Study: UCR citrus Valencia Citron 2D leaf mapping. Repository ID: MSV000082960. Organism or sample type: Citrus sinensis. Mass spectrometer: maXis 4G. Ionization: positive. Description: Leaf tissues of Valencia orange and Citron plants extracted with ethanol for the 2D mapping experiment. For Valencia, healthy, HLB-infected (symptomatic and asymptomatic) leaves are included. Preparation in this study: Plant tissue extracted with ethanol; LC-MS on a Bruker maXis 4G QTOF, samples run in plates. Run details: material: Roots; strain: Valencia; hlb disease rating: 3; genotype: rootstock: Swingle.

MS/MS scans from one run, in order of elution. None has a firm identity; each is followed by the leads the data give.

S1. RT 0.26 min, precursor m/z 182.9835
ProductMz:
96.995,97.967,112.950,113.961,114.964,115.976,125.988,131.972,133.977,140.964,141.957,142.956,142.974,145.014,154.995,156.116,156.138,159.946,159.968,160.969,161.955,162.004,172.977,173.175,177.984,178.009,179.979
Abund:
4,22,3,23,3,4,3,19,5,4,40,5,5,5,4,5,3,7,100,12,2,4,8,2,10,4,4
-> Likely inorganic or metal-containing ion.

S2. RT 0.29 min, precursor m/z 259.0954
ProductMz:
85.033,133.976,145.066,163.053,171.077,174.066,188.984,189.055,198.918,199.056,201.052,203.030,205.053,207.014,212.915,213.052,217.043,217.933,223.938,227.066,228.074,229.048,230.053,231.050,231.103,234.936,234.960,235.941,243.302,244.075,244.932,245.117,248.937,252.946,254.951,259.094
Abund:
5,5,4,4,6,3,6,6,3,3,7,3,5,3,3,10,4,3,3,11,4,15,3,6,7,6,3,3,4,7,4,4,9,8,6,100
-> Ion formula C15H15O4+; adduct and structure open. This scan alone may not settle the call.

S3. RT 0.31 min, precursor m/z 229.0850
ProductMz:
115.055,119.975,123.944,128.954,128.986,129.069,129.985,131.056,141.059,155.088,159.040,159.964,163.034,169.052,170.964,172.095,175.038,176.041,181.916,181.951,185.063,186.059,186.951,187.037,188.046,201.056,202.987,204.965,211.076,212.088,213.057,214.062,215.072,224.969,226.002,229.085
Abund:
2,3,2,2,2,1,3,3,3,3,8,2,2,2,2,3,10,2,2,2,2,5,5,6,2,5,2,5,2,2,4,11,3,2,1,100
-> Tentative composition C14H13O3+.

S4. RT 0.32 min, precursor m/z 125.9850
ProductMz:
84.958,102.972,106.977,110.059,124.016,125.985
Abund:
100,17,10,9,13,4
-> Probably not a sample metabolite as such: calcium adduct ion, CaC3H4NO2+. This scan alone may not settle the call.

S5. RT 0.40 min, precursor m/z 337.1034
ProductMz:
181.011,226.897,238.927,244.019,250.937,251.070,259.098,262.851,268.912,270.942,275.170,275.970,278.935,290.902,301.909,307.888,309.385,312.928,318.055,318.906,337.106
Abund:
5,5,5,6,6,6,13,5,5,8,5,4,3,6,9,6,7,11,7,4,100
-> Tentative composition C16H21N2O2S2+. This scan alone may not settle the call.

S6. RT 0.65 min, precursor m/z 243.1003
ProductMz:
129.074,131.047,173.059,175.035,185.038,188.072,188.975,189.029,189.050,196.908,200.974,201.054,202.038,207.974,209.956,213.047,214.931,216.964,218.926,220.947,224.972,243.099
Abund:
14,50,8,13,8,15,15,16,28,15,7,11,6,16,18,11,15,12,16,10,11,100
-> Ion formula C15H15O3+; adduct and structure open. This scan alone may not settle the call. Much of the strong signal is not assigned to this ion.

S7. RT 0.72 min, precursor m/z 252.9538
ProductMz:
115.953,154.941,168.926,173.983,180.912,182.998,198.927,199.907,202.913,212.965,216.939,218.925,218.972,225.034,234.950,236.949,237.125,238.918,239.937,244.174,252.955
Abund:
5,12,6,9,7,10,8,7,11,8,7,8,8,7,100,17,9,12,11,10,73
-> Likely inorganic or metal-containing ion. This scan alone may not settle the call.

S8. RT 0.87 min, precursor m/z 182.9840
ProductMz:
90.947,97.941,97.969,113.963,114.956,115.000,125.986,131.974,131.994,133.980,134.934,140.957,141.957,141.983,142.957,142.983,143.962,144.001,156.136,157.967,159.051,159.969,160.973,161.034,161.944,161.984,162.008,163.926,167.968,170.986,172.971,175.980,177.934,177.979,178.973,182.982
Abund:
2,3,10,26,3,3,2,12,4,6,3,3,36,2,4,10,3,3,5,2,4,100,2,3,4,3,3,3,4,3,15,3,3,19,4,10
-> Likely inorganic or metal-containing ion.

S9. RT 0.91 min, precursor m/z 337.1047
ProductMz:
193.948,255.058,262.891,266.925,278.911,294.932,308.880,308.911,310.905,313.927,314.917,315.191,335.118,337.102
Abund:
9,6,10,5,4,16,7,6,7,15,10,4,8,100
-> Tentative composition C18H18NaO5+. This ion alone may not settle the call.

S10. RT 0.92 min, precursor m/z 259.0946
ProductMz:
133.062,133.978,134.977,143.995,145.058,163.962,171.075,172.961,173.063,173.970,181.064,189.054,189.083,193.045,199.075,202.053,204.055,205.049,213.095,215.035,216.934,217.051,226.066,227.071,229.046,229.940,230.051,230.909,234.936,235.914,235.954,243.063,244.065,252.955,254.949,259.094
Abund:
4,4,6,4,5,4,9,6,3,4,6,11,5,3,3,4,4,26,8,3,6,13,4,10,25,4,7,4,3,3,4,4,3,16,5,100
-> Ion formula C15H15O4+; adduct and structure open. This scan alone may not settle the call.

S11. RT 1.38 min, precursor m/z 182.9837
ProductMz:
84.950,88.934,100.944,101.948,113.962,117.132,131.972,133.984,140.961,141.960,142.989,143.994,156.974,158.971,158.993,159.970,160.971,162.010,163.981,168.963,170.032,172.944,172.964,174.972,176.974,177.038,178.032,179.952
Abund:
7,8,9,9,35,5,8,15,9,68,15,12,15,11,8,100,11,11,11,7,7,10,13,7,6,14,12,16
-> Likely inorganic or metal-containing ion. This scan alone may not settle the call.

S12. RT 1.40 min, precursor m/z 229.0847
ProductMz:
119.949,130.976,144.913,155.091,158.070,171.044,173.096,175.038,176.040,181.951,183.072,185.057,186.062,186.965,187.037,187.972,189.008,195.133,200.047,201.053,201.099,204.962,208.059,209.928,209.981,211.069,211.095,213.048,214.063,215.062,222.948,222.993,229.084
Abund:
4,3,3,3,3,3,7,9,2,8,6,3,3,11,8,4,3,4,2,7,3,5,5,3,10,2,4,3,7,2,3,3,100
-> Ion formula C14H13O3+; adduct and structure open. This scan alone may not settle the call.

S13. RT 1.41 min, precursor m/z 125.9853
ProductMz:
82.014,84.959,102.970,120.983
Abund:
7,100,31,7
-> Probably not a sample metabolite as such: calcium adduct ion, CaC3H4NO2+.

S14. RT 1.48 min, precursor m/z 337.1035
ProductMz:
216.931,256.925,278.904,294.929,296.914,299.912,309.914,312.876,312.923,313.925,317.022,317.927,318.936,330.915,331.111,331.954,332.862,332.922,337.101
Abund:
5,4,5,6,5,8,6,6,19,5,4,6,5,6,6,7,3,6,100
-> Tentative composition C18H18NaO5+. This ion alone may not settle the call.

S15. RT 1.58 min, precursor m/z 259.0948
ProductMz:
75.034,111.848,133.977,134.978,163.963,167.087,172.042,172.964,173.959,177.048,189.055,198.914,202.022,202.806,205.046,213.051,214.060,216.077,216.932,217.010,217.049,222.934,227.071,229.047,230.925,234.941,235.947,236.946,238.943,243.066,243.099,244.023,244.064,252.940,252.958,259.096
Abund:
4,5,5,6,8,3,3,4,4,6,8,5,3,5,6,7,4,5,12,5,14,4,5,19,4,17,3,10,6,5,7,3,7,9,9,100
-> Ion formula C15H15O4+; adduct and structure open. This scan alone may not settle the call.

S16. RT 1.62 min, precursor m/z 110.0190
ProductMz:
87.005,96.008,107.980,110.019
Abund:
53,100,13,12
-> Probably not a sample metabolite as such: magnesium adduct ion, MgC2H4N3O+. This scan alone may not settle the call.
